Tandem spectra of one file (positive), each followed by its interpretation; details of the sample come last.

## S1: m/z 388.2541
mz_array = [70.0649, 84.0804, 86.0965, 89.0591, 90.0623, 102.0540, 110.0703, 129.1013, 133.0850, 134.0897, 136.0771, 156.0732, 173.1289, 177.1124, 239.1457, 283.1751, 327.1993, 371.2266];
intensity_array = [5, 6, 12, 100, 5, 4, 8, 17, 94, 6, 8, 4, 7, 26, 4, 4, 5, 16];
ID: [M+NH4]+ of C16H34O9, probably Octaethylene glycol, OCCOCCOCCOCCOCCOCCOCCOCCO. Class: Organooxygen compounds. Confidence 0.87. Elutes at 2.8 min.
Annotated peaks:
371.2266 C16H35O9+
327.1993 C14H31O8+ (*OCCOCCOCCOCCOCCOCCOCCO)
283.1751 C12H27O7+ (*OCCOCCOCCOCCOCCOCCO)
177.1124 C8H17O4+ (*CCOCCOCCOCCO)
133.0850 C6H13O3+ (*CCOCCOCCO)
89.0591 C4H9O2+ (*CCOCCO)
Ranked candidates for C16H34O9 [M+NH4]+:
Octaethylene glycol, OCCOCCOCCOCCOCCOCCOCCOCCO, p=0.87
something else, p=0.13

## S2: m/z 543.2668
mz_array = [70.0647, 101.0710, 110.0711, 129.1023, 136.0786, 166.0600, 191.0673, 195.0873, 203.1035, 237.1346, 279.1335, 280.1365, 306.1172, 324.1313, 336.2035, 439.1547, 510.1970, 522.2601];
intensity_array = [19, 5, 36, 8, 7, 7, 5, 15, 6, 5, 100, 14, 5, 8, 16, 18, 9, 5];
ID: Fragments with one fitting formula: 129.1023 C6H13N2O+, 110.0711 C5H8N3+, 70.0647 C4H8N+. Commonly read as 110.0711 (histidine immonium), 70.0647 (proline immonium), though other structures fit. No formula scored well. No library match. Elutes at 2.9 min.

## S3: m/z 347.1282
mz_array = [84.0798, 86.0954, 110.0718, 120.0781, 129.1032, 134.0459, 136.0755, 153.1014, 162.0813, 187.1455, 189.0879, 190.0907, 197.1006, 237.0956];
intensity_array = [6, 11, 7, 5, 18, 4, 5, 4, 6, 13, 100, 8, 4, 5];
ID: No formula scored well. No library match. Elutes at 2.9 min.

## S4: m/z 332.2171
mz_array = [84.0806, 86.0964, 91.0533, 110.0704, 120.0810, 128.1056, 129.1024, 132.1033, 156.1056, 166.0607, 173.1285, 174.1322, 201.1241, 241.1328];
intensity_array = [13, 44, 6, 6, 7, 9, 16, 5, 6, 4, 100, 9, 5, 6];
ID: Tentatively Ser-Ile-Leu, CCC(C)C(NC(=O)C(N)CO)C(=O)NC(CC(C)C)C(=O)O or a related isomer (C15H29N3O5, [M+H]+). Class: Carboxylic acids and derivatives. Confidence 0.51. Elutes at 2.9 min.
Annotated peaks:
173.1285 C8H17N2O2+
166.0607 C7H8N3O2+
129.1024 C6H13N2O+
120.0810 C8H10N+
110.0704 C5H8N3+
91.0533 C7H7+
86.0964 C5H12N+
84.0806 C5H10N+
Ranked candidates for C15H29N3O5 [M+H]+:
Ser-Ile-Ile, CCC(C)C(NC(=O)C(NC(=O)C(N)CO)C(C)CC)C(=O)O, p=0.16
Ser-Ile-Leu, CCC(C)C(NC(=O)C(N)CO)C(=O)NC(CC(C)C)C(=O)O, p=0.10
Ser-Leu-Leu, CC(C)CC(NC(=O)C(CC(C)C)NC(=O)C(N)CO)C(=O)O, p=0.04
Ser-Leu-Ile, CCC(C)C(NC(=O)C(CC(C)C)NC(=O)C(N)CO)C(=O)O, p=0.04
something else, p=0.66

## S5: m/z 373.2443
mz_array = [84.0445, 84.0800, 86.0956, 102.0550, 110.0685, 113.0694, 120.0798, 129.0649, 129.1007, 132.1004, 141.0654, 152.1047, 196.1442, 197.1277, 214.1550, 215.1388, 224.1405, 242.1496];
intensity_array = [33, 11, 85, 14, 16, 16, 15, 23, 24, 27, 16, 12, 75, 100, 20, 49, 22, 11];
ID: Tentatively Gln-Leu-Ile, CCC(C)C(NC(=O)C(CC(C)C)NC(=O)C(N)CCC(N)=O)C(=O)O or a related isomer (C17H32N4O5, [M+H]+). Confidence 0.52. Elutes at 2.9 min.
Annotated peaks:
242.1496 C11H20N3O3+
224.1405 C13H20O3+•
215.1388 C10H19N2O3+
214.1550 C10H20N3O2+
197.1277 C10H17N2O2+
196.1442 C10H18N3O+
152.1047 C7H12N4+•
141.0654 C6H9N2O2+
129.0649 C5H9N2O2+
120.0798 C8H10N+
102.0550 C4H8NO2+
86.0956 C5H12N+
84.0800 C5H10N+
84.0445 C4H6NO+
Ranked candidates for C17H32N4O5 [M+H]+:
Gln-Ile-Leu, CCC(C)C(NC(=O)C(N)CCC(N)=O)C(=O)NC(CC(C)C)C(=O)O, p=0.13
Gln-Leu-Leu, CC(C)CC(NC(=O)C(CC(C)C)NC(=O)C(N)CCC(N)=O)C(=O)O, p=0.12
Gln-Leu-Ile, CCC(C)C(NC(=O)C(CC(C)C)NC(=O)C(N)CCC(N)=O)C(=O)O, p=0.08
Gln-Ile-Ile, CCC(C)C(NC(=O)C(NC(=O)C(N)CCC(N)=O)C(C)CC)C(=O)O, p=0.06
something else, p=0.61

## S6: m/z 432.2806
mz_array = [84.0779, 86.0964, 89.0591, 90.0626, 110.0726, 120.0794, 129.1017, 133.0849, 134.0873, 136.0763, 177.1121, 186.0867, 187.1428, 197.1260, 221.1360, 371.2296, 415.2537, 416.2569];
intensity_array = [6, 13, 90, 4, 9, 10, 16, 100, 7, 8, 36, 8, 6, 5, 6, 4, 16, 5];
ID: [M+NH4]+ of C18H38O10, probably Nonaethylene glycol, OCCOCCOCCOCCOCCOCCOCCOCCOCCO. Class: Organooxygen compounds. Confidence 0.83. Elutes at 2.9 min.
Annotated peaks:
415.2537 C18H39O10+
177.1121 C8H17O4+ (*CCOCCOCCOCCO)
133.0849 C6H13O3+ (*CCOCCOCCO)
89.0591 C4H9O2+ (*CCOCCO)
Ranked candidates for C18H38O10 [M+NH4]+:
Nonaethylene glycol, OCCOCCOCCOCCOCCOCCOCCOCCOCCO, p=0.83
something else, p=0.17

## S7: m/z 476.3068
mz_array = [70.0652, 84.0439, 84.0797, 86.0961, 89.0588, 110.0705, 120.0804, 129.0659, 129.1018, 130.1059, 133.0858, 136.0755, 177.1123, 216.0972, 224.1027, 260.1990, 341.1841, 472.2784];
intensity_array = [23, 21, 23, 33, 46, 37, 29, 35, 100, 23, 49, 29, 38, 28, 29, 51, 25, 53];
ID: Tentative composition C20H46NO11+. This scan alone may not settle the call. Elutes at 3.1 min.

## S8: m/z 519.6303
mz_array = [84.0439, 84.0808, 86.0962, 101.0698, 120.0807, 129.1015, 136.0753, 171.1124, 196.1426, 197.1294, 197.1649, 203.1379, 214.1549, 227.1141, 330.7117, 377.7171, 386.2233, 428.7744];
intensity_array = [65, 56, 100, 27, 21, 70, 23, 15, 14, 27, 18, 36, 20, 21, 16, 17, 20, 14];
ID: Fragments with one fitting formula: 171.1124 C8H15N2O2+, 136.0753 C8H10NO+, 129.1015 C6H13N2O+, 120.0807 C8H10N+, 86.0962 C5H12N+, 84.0808 C5H10N+, 84.0439 C4H6NO+. Commonly read as 136.0753 (tyrosine immonium), 120.0807 (phenylalanine immonium), 86.0962 (leucine or isoleucine immonium), though other structures fit. No formula scored well. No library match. Elutes at 3.1 min.

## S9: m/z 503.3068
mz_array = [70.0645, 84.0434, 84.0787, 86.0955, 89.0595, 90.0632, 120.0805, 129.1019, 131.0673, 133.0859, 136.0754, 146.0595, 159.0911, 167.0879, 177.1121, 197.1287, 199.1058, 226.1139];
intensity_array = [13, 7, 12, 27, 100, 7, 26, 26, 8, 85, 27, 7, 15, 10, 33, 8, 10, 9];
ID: Fragments with one fitting formula: 159.0911 C10H11N2+, 136.0754 C8H10NO+, 133.0859 C6H13O3+, 129.1019 C6H13N2O+, 120.0805 C8H10N+, 89.0595 C4H9O2+, 70.0645 C4H8N+. Commonly read as 159.0911 (tryptophan immonium), 136.0754 (tyrosine immonium), 133.0859 (polyethylene glycol unit), though other structures fit. No formula scored well. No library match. Elutes at 3.2 min.

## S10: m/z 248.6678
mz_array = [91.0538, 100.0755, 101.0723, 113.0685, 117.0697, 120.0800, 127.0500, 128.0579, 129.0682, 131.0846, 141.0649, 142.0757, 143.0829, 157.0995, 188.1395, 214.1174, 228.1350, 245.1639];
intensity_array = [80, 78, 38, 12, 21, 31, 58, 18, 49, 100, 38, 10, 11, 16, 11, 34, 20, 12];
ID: No formula scored well. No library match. Elutes at 3.2 min.

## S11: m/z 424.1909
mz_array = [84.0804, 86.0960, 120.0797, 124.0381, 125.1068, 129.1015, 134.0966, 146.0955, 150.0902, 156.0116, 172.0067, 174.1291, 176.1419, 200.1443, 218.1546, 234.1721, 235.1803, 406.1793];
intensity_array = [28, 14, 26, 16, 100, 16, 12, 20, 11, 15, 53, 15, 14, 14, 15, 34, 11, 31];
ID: Ion C20H30N3O5S+, likely [M+H]+ of C20H29N3O5S; structure open. Class: Benzene and substituted derivatives. Confidence 0.71. Elutes at 3.3 min.
Annotated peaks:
406.1793 C20H28N3O4S+
235.1803 C14H23N2O+
234.1721 C14H22N2O+•
176.1419 C12H18N+
172.0067 C6H6NO3S+
156.0116 C6H6NO2S+
150.0902 C9H12NO+
146.0955 C10H12N+
134.0966 C9H12N+
129.1015 C6H13N2O+
125.1068 C7H13N2+
124.0381 C6H6NO2+
120.0797 C8H10N+
86.0960 C5H12N+
84.0804 C5H10N+

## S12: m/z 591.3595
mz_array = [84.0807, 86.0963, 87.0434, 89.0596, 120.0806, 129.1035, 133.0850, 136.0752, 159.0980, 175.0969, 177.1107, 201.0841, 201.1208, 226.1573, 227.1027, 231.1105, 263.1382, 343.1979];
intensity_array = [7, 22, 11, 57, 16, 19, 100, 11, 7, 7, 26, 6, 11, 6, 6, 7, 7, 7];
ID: Fragments with one fitting formula: 136.0752 C8H10NO+, 120.0806 C8H10N+, 89.0596 C4H9O2+, 87.0434 C4H7O2+, 86.0963 C5H12N+, 84.0807 C5H10N+. Commonly read as 120.0806 (phenylalanine immonium), 89.0596 (polyethylene glycol unit), 86.0963 (leucine or isoleucine immonium), though other structures fit. No formula scored well. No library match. Elutes at 3.4 min.

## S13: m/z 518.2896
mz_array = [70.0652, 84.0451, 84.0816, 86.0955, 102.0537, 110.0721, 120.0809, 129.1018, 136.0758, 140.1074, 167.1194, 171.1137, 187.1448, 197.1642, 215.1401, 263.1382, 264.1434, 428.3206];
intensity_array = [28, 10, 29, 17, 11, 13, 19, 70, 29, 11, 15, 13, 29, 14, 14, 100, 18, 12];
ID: Fragments with one fitting formula: 136.0758 C8H10NO+, 129.1018 C6H13N2O+, 120.0809 C8H10N+, 70.0652 C4H8N+. Commonly read as 136.0758 (tyrosine immonium), 120.0809 (phenylalanine immonium), 70.0652 (proline immonium), though other structures fit. No formula scored well. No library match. Elutes at 3.4 min.

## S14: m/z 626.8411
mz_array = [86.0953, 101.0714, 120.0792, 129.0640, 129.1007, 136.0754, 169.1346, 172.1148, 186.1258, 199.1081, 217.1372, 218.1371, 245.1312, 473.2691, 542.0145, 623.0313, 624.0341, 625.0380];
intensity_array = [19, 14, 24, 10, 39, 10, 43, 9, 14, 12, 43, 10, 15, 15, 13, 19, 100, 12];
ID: Fragments with one fitting formula: 136.0754 C8H10NO+. No formula scored well. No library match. Elutes at 3.4 min.

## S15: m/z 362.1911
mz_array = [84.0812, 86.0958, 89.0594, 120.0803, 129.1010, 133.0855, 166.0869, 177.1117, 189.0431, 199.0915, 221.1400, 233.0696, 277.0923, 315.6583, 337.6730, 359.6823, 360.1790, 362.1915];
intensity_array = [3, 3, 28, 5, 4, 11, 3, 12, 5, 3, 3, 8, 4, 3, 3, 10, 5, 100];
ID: Fragments with one fitting formula: 133.0855 C6H13O3+, 120.0803 C8H10N+, 89.0594 C4H9O2+, 86.0958 C5H12N+. Commonly read as 133.0855 (polyethylene glycol unit), 120.0803 (phenylalanine immonium), 89.0594 (polyethylene glycol unit), though other structures fit. No formula scored well. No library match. Elutes at 3.5 min.

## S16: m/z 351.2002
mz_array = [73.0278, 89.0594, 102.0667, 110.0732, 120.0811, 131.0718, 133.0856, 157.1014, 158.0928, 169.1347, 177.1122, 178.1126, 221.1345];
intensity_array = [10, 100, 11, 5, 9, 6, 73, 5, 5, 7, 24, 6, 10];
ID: Fragments with one fitting formula: 133.0856 C6H13O3+, 89.0594 C4H9O2+, 73.0278 C3H5O2+. Commonly read as 133.0856 (polyethylene glycol unit), 89.0594 (polyethylene glycol unit), though other structures fit. Tentative formulas, best first: C16H31O8+ 0.20. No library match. Elutes at 3.5 min.

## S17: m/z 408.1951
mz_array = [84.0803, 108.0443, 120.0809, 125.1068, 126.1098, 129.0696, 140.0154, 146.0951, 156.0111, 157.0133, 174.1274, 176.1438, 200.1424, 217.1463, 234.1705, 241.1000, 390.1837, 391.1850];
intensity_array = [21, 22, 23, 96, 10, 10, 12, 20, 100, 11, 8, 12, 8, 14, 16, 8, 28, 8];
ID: [M+H]+ of C20H29N3O4S; best candidate, uncertain: CC(C)(O)CN(CC(O)C(N)Cc1ccccc1)S(=O)(=O)c1ccc(N)cc1. Class: Benzene and substituted derivatives. Confidence 0.54. Elutes at 3.5 min.
Annotated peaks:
390.1837 C20H28N3O3S+
217.1463 C14H19NO+•
200.1424 C14H18N+
176.1438 C12H18N+
174.1274 C12H16N+
156.0111 C6H6NO2S+
146.0951 C10H12N+
140.0154 C6H6NOS+
129.0696 C10H9+
125.1068 C7H13N2+
120.0809 C8H10N+
108.0443 C6H6NO+
84.0803 C5H10N+
Ranked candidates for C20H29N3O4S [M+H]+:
CC(C)(O)CN(CC(O)C(N)Cc1ccccc1)S(=O)(=O)c1ccc(N)cc1, p=0.54
something else, p=0.46

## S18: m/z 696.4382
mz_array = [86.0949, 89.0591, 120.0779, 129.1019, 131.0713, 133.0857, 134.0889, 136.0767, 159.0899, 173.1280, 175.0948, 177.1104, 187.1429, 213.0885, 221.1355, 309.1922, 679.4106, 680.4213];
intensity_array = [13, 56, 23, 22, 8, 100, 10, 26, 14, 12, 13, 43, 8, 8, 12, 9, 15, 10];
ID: [M+NH4]+ of C30H62O16; best candidate, uncertain: HO-PEG15-OH, OCCOCCOCCOCCOCCOCCOCCOCCOCCOCCOCCOCCOCCOCCOCCO. This scan alone may not settle the call. Confidence 0.69. Elutes at 3.6 min.
Annotated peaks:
679.4106 C30H63O16+
133.0857 C6H13O3+
89.0591 C4H9O2+
Ranked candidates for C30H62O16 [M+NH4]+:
HO-PEG15-OH, OCCOCCOCCOCCOCCOCCOCCOCCOCCOCCOCCOCCOCCOCCOCCO, p=0.69
something else, p=0.31

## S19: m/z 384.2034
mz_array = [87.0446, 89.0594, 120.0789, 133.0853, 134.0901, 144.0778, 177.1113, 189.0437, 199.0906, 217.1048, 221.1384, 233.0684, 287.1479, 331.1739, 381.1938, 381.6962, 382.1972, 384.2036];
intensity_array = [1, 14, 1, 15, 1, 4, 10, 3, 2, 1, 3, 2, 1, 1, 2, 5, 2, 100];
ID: Fragments with one fitting formula: 133.0853 C6H13O3+, 89.0594 C4H9O2+. Commonly read as 133.0853 (polyethylene glycol unit), 89.0594 (polyethylene glycol unit), though other structures fit. No formula scored well. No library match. Elutes at 3.6 min.

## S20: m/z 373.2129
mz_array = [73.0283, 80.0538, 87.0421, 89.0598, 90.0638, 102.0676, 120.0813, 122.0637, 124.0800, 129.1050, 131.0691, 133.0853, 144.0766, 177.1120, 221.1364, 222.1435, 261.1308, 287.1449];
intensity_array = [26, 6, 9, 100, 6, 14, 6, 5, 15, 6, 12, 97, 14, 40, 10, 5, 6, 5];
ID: Reads as magnesium adduct ion (MgC17H35NO4S+). Confidence 0.54. Elutes at 3.6 min.

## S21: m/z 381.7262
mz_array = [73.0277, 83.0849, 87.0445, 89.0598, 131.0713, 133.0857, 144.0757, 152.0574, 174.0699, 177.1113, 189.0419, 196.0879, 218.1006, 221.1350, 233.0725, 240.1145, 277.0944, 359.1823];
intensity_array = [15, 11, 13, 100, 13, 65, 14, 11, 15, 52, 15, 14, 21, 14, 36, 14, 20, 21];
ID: Fragments with one fitting formula: 133.0857 C6H13O3+, 89.0598 C4H9O2+, 83.0849 C6H11+, 73.0277 C3H5O2+. Commonly read as 133.0857 (polyethylene glycol unit), 89.0598 (polyethylene glycol unit), though other structures fit. No formula scored well. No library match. Elutes at 3.6 min.

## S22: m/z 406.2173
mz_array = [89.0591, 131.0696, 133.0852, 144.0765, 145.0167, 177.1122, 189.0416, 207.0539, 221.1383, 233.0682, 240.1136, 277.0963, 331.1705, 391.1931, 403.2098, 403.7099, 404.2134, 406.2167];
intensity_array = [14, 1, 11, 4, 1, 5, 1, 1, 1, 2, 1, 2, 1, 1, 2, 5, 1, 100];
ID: Fragments with one fitting formula: 144.0765 C5H10N3O2+, 133.0852 C6H13O3+, 131.0696 C6H11O3+, 89.0591 C4H9O2+. Commonly read as 133.0852 (polyethylene glycol unit), 89.0591 (polyethylene glycol unit), though other structures fit. No formula scored well. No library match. Elutes at 3.6 min.

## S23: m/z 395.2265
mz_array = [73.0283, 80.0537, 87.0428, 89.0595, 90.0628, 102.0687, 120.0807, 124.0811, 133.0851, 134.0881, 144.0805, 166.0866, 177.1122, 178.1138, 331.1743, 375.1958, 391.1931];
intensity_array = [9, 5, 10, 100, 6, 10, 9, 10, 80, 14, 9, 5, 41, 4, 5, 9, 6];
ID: Reads as magnesium adduct ion (MgC18H33N3O5+). Confidence 0.52. Elutes at 3.6 min.

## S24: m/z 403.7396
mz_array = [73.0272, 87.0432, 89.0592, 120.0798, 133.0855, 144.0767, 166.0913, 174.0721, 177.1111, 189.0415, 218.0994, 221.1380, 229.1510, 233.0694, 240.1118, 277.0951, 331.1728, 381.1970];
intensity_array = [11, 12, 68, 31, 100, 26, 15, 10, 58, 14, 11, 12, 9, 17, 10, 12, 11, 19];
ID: Fragments with one fitting formula: 144.0767 C5H10N3O2+, 133.0855 C6H13O3+, 89.0592 C4H9O2+. Commonly read as 133.0855 (polyethylene glycol unit), 89.0592 (polyethylene glycol unit), though other structures fit. No formula scored well. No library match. Elutes at 3.7 min.

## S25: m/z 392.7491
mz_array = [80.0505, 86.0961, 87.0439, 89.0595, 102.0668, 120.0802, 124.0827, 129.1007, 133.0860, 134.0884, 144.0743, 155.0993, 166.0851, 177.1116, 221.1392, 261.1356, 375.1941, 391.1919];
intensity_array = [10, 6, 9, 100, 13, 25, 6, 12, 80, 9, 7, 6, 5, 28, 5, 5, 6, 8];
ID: Fragments with one fitting formula: 133.0860 C6H13O3+, 120.0802 C8H10N+, 89.0595 C4H9O2+, 87.0439 C4H7O2+, 86.0961 C5H12N+. Commonly read as 133.0860 (polyethylene glycol unit), 120.0802 (phenylalanine immonium), 89.0595 (polyethylene glycol unit), though other structures fit. No formula scored well. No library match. Elutes at 3.7 min.

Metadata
Source: Homo sapiens
Instrument: maXis
Preparation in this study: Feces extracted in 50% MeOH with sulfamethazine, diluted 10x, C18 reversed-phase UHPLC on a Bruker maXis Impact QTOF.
Study design: Fecal samples from people with HIV who use opioids and methamphetamine were profiled by untargeted metabolomics. Each sample was run with and without a buffer, alongside blanks and standard mixes. The design mainly compares the two preparations.
This injection: clinical group: HIV infection with opioid and methamphetamine addiction; method: C18 RP-UHPLC, Bruker maXis Impact; treatment: no buffer; extract: 50% methanol; material: feces
Title: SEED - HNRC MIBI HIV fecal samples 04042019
